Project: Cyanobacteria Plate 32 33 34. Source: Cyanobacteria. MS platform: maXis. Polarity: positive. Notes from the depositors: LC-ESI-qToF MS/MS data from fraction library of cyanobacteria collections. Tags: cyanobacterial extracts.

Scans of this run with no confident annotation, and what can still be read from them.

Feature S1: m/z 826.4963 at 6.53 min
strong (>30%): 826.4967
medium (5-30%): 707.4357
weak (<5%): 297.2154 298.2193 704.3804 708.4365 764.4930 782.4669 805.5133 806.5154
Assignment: C42H69N5NaO10+; most likely C42H69N5O10 as [M+Na]+. No structure assigned. Likely class: Peptidomimetics. Another ion of the same compound would help confirm this.
Peak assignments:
  826.4967: C42H69N5NaO10+ precursor
  764.4930: C41H67N5NaO7+ (loss of CH2O3)
  298.2193: C12H29N5NaO2+

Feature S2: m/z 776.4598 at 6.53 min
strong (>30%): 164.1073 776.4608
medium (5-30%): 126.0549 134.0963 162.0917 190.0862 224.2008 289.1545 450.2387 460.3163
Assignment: Fragments with one fitting formula: 164.1073 C10H14NO+, 134.0963 C9H12N+.

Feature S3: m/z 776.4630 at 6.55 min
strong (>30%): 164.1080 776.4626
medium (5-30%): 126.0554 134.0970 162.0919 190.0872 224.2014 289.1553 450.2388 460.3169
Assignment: Fragments with one fitting formula: 164.1080 C10H14NO+, 134.0970 C9H12N+, 126.0554 C6H8NO2+.

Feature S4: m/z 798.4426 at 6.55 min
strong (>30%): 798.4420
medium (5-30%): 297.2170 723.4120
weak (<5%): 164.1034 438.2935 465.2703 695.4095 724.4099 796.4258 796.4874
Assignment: Precursor loses C2H5NO2 to 723.4120.

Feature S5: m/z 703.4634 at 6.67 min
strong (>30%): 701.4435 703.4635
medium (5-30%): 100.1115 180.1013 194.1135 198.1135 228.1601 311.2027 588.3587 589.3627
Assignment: Ion formula probably C38H63N4O8+.
Peak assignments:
  703.4635: C38H63N4O8+ precursor
  588.3587: C36H48N2O5+•
  228.1601: C12H22NO3+
  198.1135: C10H16NO3+
  194.1135: C6H16N3O4+
  180.1013: C10H14NO2+
  100.1115: C6H14N+

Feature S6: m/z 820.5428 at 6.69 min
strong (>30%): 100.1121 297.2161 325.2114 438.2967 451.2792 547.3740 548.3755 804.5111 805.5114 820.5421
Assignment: C43H74N5O10+; most likely C43H73N5O10 as [M+H]+. No structure assigned.
Peak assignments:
  820.5421: C43H74N5O10+ precursor
  804.5111: C42H70N5O10+ (loss of CH4)
  547.3740: C31H51N2O6+
  451.2792: C24H39N2O6+
  438.2967: C23H40N3O5+
  325.2114: C17H29N2O4+
  297.2161: C16H29N2O3+
  100.1121: C6H14N+

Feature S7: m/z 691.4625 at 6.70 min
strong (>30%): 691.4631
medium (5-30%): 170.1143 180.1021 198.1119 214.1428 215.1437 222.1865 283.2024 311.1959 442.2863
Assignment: C37H63N4O8+; most likely C37H62N4O8 as [M+H]+. No structure assigned. This scan alone may not settle the call.
Peak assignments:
  691.4631: C37H63N4O8+ precursor
  311.1959: C16H27N2O4+
  283.2024: C15H27N2O3+
  222.1865: C14H24NO+
  215.1437: C15H19O+
  214.1428: C11H20NO3+
  198.1119: C10H16NO3+
  180.1021: C10H14NO2+

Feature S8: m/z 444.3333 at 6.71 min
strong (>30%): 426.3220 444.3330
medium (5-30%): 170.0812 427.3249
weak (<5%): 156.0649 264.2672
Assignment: Ion formula probably C24H46NO6+.
Peak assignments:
  444.3330: C24H46NO6+ precursor
  426.3220: C24H44NO5+ (loss of H2O)
  264.2672: C18H34N+
  170.0812: C8H12NO3+
  156.0649: C7H10NO3+

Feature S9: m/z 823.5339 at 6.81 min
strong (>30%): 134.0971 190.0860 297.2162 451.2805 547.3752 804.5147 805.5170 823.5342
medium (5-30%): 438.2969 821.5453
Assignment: Fragments with one fitting formula: 134.0971 C9H12N+.

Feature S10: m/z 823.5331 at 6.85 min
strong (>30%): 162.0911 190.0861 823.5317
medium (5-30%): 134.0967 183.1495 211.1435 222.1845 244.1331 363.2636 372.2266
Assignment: Fragments with one fitting formula: 134.0967 C9H12N+.

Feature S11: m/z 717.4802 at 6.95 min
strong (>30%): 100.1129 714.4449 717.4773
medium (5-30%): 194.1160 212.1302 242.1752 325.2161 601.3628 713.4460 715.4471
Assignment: C39H65N4O8+; most likely C39H64N4O8 as [M+H]+. No structure assigned.
Peak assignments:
  717.4773: C39H65N4O8+ precursor
  601.3628: C32H49N4O7+
  325.2161: C22H29O2+
  242.1752: C13H24NO3+
  212.1302: C14H16N2+•
  100.1129: C6H14N+
Possible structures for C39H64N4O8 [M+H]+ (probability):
  C#CCCCC1OC(=O)C(C(C)CC)N(C)C(=O)C2CCCN2C(=O)C(C(C)CC)OC(=O)C(C(C)CC)N(C)C(=O)C(C(C)C)NC(=O)C1C (0.14)
  Veraguamide E, C#CCCCC1OC(=O)C(C(C)C)N(C)C(=O)C2CCCN2C(=O)C(C(C)CC)OC(=O)C(C(C)CC)N(C)C(=O)C(C(C)CC)NC(=O)C1C (0.14)
  not listed (0.72)

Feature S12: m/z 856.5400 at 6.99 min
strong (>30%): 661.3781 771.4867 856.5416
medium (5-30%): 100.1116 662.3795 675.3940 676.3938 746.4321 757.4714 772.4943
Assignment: C44H75N5NaO10+; most likely C44H75N5O10 as [M+Na]+. No structure assigned.
Peak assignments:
  856.5416: C44H75N5NaO10+ precursor
  676.3938: C34H54N5O9+
  100.1116: C6H14N+
Possible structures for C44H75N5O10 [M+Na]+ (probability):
  Aurilide B, CCC=C(C)C1OC(=O)C(C)N(C)C(=O)C(C(C)C)NC(=O)CN(C)C(=O)C(C(C)CC)N(C)C(=O)C(C(C)C)NC(=O)C(C(C)CC)OC(=O)C(C)=CCC(O)C1C (0.10)
  Aurilide A, CCC=C(C)C1OC(=O)C(C)N(C)C(=O)C(C(C)C)NC(=O)CN(C)C(=O)C(CC(C)C)N(C)C(=O)C(C(C)C)NC(=O)C(C(C)CC)OC(=O)C(C)=CCC(O)C1C (0.04)
  not listed (0.86)

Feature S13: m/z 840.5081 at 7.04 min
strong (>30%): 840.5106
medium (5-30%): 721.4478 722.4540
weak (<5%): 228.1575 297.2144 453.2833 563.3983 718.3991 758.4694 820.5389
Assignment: C43H71N5NaO10+; most likely C43H71N5O10 as [M+Na]+. No structure assigned. This scan alone may not settle the call.
Peak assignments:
  840.5106: C43H71N5NaO10+ precursor
  228.1575: C10H23NNaO3+

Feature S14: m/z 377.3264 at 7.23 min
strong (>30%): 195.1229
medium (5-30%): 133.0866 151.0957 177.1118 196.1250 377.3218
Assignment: [M+H]+ of C21H44O5; a weak lead is 2-[2-[2-(2-tridecoxyethoxy)ethoxy]ethoxy]ethanol, CCCCCCCCCCCCCOCCOCCOCCOCCO or something close to it. Likely class: Organooxygen compounds.
Peak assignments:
  377.3218: C21H45O5+ precursor
  195.1229: C8H19O5+
  151.0957: C6H15O4+
Possible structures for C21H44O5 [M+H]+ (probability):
  2-[2-[2-(2-tridecoxyethoxy)ethoxy]ethoxy]ethanol, CCCCCCCCCCCCCOCCOCCOCCOCCO (0.57)
  not listed (0.43)

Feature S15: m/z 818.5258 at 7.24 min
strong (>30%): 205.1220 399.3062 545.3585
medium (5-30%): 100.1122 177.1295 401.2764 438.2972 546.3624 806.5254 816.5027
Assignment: Ion formula probably C42H76NO14+.
Peak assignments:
  545.3585: C28H51NO9+•
  399.3062: C30H39+
  205.1220: C13H17O2+
  100.1122: C6H14N+

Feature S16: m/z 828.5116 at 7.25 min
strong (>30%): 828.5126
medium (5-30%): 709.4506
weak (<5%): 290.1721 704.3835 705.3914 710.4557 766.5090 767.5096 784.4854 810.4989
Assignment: C42H71N5NaO10+; most likely C42H71N5O10 as [M+Na]+. No structure assigned. Another ion of the same compound would help confirm this.
Peak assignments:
  828.5126: C42H71N5NaO10+ precursor
  810.4989: C42H69N5NaO9+ (loss of H2O)
  766.5090: C41H69N5NaO7+ (loss of CH2O3)

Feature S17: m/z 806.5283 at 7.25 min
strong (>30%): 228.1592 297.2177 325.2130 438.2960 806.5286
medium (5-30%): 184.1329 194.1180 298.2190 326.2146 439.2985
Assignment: C42H72N5O10+; most likely C42H71N5O10 as [M+H]+. No structure assigned. Likely class: Peptidomimetics.
Peak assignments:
  806.5286: C42H72N5O10+ precursor
  438.2960: C23H40N3O5+
  325.2130: C17H29N2O4+
  297.2177: C16H29N2O3+
  228.1592: C12H22NO3+
  194.1180: C11H16NO2+
  184.1329: C10H18NO2+

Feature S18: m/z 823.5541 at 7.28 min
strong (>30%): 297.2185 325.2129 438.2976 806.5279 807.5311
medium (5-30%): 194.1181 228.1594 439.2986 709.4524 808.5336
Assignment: Ion formula probably C42H75N6O10+.
Peak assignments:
  806.5279: C42H72N5O10+ (loss of NH3)
  297.2185: C16H29N2O3+
  228.1594: C12H22NO3+
  194.1181: C11H16NO2+

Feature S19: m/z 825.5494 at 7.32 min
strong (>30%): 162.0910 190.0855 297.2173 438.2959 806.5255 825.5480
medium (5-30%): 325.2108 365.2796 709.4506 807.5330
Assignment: Unknown.

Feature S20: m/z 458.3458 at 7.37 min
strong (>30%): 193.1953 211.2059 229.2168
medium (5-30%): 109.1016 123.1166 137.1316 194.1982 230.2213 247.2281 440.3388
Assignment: Tentative formulas, best first: C25H48NO6+ (score 0.77, explains 73%). The first would be C25H47NO6 as [M+H]+. Under C25H48NO6+: fragments: 440.3388 C25H46NO5+, 247.2281 C14H31O3+, 229.2168 C14H29O2+, 211.2059 C14H27O+, 193.1953 C14H25+, 137.1316 C10H17+, 123.1166 C9H15+, 109.1016 C8H13+.

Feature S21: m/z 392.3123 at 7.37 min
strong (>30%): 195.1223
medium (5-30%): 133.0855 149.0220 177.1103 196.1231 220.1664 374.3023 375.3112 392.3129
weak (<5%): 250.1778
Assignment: Tentative formulas, best first: C19H42N3O5+ (score 0.68, explains 80%). The first would be C19H41N3O5 as [M+H]+. Under C19H42N3O5+: fragment formulas: 374.3023 C19H40N3O4+, 220.1664 C9H22N3O3+, 195.1223 C8H19O5+.

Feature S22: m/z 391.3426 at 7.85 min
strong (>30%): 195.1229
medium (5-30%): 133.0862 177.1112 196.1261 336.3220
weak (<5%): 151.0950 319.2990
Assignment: [M+H]+ of C22H46O5; a weak lead is 2-[2-[2-(2-tetradecoxyethoxy)ethoxy]ethoxy]ethanol, CCCCCCCCCCCCCCOCCOCCOCCOCCO or something close to it. Likely class: Organooxygen compounds.
Peak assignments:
  319.2990: C22H39O+ (loss of H8O4)
  195.1229: C8H19O5+
Possible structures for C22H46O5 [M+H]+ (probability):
  2-[2-[2-(2-tetradecoxyethoxy)ethoxy]ethoxy]ethanol, CCCCCCCCCCCCCCOCCOCCOCCOCCO (0.58)
  not listed (0.42)

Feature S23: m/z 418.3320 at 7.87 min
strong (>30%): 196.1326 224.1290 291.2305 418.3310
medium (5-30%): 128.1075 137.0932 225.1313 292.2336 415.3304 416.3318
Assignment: Ion formula probably C26H44NO3+.
Peak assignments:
  418.3310: C26H44NO3+ precursor
  291.2305: C19H31O2+
  224.1290: C12H18NO3+
  196.1326: C11H18NO2+
  128.1075: C7H14NO+

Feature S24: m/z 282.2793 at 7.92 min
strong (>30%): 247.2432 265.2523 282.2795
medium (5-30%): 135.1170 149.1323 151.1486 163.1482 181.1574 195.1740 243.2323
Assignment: Tentatively the lipid FA 18:1 amide (C18H35NO, [M+H]+).
Peak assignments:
  282.2795: C18H36NO+ precursor
  265.2523: C18H33O+ (loss of NH3)
  247.2432: C18H31+ (loss of H2O + NH3)
  195.1740: C13H23O+ (loss of C5H13N)
  181.1574: C12H21O+
  151.1486: C11H19+
  149.1323: C11H17+
  135.1170: C10H15+

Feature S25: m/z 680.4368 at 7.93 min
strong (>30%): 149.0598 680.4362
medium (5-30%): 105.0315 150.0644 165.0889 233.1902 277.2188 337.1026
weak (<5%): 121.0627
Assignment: [M+NH4]+ of C37H58O10; best candidate, uncertain: CCCCCCCCc1ccc(OCCOCCOCCOCCOCCOCCOCCOCCOC(=O)c2ccccc2)cc1.
Peak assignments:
  680.4362: C37H62NO10+ precursor
  233.1902: C16H25O+
  149.0598: C9H9O2+
Possible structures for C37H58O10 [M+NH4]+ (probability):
  CCCCCCCCc1ccc(OCCOCCOCCOCCOCCOCCOCCOCCOC(=O)c2ccccc2)cc1 (0.67)
  not listed (0.33)

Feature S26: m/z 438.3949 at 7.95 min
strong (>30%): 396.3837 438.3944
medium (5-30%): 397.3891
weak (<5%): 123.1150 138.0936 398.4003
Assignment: Ion formula probably C27H52NO3+.
Peak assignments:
  438.3944: C27H52NO3+ precursor
  396.3837: C25H50NO2+ (loss of C2H2O)
Possible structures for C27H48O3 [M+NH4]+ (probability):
  Cholestane-3,5,6-triol, CC(C)CCCC(C)C1CCC2C3CC(O)C4(O)CC(O)CCC4(C)C3CCC12C (0.11)
  not listed (0.89)

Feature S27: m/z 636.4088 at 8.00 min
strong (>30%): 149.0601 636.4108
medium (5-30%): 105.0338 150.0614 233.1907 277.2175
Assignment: C35H58NO9+; most likely C35H54O9 as [M+NH4]+. No structure assigned.
Peak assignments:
  636.4108: C35H58NO9+ precursor
  277.2175: C18H29O2+
  233.1907: C16H25O+
  149.0601: C9H9O2+
  105.0338: C7H5O+
Possible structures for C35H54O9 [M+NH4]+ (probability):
  CC(C)(C)CC(C)(C)c1ccc(OCCOCCOCCOCCOCCOCCOCCOC(=O)c2ccccc2)cc1 (in silico) (0.17)
  CCCCCCCCc1ccc(OCCOCCOCCOCCOCCOCCOCCOC(=O)c2ccccc2)cc1 (0.04)
  not listed (0.79)

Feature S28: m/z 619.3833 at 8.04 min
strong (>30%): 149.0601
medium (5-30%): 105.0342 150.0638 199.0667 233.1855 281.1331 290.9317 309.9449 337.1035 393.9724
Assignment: Ion formula probably C35H55O9+. Another ion of the same compound would help confirm this.
Peak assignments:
  281.1331: C22H17+
  149.0601: C9H9O2+
  105.0342: C7H5O+

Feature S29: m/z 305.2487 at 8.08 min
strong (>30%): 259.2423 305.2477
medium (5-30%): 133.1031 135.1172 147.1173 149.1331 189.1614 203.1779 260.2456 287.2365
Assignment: Tentatively the lipid FA 20:4 (C20H32O2, [M+H]+). This scan alone may not settle the call.
Peak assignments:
  305.2477: C20H33O2+ precursor
  287.2365: C20H31O+ (loss of H2O)
  259.2423: C19H31+ (loss of CH2O2)
  149.1331: C11H17+
  147.1173: C11H15+
  135.1172: C10H15+

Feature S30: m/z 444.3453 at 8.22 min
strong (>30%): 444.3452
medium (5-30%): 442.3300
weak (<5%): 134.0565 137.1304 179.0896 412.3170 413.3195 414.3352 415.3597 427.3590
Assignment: Tentative formulas, best first: C23H46N3O5+ (score 0.53, explains 71%). The first would be C23H45N3O5 as [M+H]+. Under C23H46N3O5+: fragments: 414.3352 C22H44N3O4+, 412.3170 C22H42N3O4+, 134.0565 C3H8N3O3+. Precursor loses CH2O to 414.3352, CH4O to 412.3170.

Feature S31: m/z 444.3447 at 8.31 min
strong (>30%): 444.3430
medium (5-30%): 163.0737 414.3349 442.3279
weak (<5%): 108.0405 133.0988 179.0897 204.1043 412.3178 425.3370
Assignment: Precursor loses CH2O to 414.3349, CH4O to 412.3178.

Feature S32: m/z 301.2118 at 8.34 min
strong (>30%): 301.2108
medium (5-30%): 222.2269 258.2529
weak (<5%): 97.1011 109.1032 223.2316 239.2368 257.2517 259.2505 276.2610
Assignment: Fragments with one fitting formula: 97.1011 C7H13+.

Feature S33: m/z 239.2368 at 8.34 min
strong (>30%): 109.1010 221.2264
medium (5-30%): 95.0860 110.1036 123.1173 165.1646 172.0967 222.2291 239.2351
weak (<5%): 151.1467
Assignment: C16H31O+; most likely C16H30O as [M+H]+. No structure assigned.
Peak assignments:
  239.2351: C16H31O+ precursor
  221.2264: C16H29+ (loss of H2O)
  165.1646: C12H21+ (loss of C4H10O)
  123.1173: C9H15+
  109.1010: C8H13+
  95.0860: C7H11+

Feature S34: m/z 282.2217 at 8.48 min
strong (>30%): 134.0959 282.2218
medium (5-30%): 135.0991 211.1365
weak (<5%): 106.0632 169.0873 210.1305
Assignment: [M+H]+ of C20H27N; best candidate, uncertain: N-phenyl-4-(2,4,4-trimethylpentan-2-yl)aniline, CC(C)(C)CC(C)(C)c1ccc(Nc2ccccc2)cc1. Likely class: Benzene and substituted derivatives.
Peak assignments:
  282.2218: C20H28N+ precursor
  211.1365: C15H17N+•
  134.0959: C9H12N+
Possible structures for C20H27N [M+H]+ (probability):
  N-phenyl-4-(2,4,4-trimethylpentan-2-yl)aniline, CC(C)(C)CC(C)(C)c1ccc(Nc2ccccc2)cc1 (0.58)
  DBDPA, CC(C)(C)c1ccc(Nc2ccc(C(C)(C)C)cc2)cc1 (0.10)
  4-(2-methylheptan-2-yl)-N-phenylaniline, CCCCCC(C)(C)c1ccc(Nc2ccccc2)cc1 (0.06)
  not listed (0.26)
